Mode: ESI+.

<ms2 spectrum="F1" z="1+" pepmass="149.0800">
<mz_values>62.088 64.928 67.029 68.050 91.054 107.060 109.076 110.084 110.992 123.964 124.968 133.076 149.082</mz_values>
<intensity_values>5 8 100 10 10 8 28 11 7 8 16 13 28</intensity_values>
<ion>"" "" "C3H3N2+ (loss of C4H6N2)" "C4H6N+ (loss of C3H3N3)" "" "C6H7N2+ (loss of CH2N2)" "C6H9N2+ (loss of CN2)" "" "" "" "" "" "C7H9N4+ (precursor)"</ion>
</ms2>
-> C7H9N4+; most likely C7H8N4 as [M+H]+. No structure assigned. (p = 0.88). Retention 295 s.

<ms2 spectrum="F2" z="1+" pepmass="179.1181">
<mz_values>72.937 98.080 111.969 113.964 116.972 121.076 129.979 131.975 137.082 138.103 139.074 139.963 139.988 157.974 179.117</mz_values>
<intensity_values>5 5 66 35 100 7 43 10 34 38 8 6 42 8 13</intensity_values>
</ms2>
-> Formula: undetermined. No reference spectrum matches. Retention 175 s.

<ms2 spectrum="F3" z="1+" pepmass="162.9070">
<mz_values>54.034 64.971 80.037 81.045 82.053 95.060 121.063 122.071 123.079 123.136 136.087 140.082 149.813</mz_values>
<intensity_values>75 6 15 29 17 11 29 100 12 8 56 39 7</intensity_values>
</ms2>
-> Formula: undetermined. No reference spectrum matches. Retention 303 s.

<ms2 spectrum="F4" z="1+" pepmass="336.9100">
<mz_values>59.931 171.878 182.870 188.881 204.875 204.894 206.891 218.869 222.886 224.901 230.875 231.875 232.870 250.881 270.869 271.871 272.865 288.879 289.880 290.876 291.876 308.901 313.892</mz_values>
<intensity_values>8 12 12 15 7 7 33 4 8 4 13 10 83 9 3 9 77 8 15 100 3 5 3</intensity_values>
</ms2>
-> Reads as inorganic or metal-containing ion. (p = 0.80). Retention 359 s.

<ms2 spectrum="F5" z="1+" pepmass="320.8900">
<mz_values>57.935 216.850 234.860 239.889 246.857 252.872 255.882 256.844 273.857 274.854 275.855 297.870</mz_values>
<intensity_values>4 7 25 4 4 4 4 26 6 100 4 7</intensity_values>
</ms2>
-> Reads as inorganic or metal-containing ion. (p = 0.80). Retention 362 s.

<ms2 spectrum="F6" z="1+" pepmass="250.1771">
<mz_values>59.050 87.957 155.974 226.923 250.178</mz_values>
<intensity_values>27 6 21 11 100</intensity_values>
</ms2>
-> The ion is C13H25NNaO2+. Another ion of the same compound would help confirm this. Retention 138 s.

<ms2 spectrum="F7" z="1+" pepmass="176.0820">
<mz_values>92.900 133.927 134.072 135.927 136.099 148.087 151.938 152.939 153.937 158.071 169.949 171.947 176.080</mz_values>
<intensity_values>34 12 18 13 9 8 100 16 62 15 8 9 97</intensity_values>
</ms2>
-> Mass differences fit H2O to 158.071, C2H2O to 134.072. Formula: undetermined. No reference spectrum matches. Retention 160 s.

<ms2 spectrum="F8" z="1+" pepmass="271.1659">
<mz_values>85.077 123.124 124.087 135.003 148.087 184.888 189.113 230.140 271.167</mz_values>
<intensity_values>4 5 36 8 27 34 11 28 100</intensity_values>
<ion>"" "" "C6H10N3+ (loss of C8H9N3)" "" "C8H10N3+ (loss of C6H9N3)" "" "C10H13N4+ (loss of C4H6N2)" "C12H16N5+ (loss of C2H3N)" "C14H19N6+ (precursor)"</ion>
</ms2>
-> Best ion formula, uncertain: C14H19N6+. (p = 0.58). Retention 351 s.

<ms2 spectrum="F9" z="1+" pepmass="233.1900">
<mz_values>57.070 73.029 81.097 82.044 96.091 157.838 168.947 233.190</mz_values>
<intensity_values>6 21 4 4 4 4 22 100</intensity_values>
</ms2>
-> Formula: undetermined. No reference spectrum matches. Retention 154 s.

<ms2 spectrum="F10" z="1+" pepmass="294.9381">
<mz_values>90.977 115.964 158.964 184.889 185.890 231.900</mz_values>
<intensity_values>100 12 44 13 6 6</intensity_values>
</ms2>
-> Reads as inorganic or metal-containing ion. (p = 0.80). Retention 353 s.

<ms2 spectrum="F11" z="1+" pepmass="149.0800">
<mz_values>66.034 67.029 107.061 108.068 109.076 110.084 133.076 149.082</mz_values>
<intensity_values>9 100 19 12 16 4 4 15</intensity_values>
<ion>"C4H4N+ (loss of C3H5N3)" "C3H3N2+ (loss of C4H6N2)" "C6H7N2+ (loss of CH2N2)" "C6H8N2+•" "C6H9N2+ (loss of CN2)" "" "" "C7H9N4+ (precursor)"</ion>
</ms2>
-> C7H9N4+; most likely C7H8N4 as [M+H]+. No structure assigned. (p = 0.90). Retention 241 s.

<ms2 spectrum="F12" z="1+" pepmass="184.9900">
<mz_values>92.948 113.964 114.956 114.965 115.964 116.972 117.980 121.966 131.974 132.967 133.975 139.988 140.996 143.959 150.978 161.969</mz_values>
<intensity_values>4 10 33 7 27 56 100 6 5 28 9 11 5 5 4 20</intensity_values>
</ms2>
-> Reads as inorganic or metal-containing ion. (p = 0.80). Retention 166 s.

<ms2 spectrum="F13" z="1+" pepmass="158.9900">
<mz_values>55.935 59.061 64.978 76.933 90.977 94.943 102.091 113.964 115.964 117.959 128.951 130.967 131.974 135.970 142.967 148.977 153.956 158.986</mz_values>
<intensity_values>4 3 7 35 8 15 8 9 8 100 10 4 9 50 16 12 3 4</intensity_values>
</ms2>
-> Reads as inorganic or metal-containing ion. (p = 0.80). Retention 354 s.

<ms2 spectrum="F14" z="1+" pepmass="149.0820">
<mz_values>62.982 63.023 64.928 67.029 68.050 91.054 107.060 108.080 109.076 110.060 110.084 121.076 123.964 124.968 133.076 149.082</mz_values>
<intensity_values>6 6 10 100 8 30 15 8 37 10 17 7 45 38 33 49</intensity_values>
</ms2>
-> The ion is C7H9N4+. Retention 312 s.

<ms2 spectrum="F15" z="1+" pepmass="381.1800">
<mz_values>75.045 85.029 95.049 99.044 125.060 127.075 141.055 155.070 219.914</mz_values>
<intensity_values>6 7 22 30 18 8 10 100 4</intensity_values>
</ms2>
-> Ranked ion formulas (unconfirmed): C18H31NaO5P+, score 0.09. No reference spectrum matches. Retention 125 s.

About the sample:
Instrument: Q Exactive
Run type: blank
Method: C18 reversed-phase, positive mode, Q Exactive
Study: SEED - - part 1 Jan 2018
Keywords: SEED, Human
MassIVE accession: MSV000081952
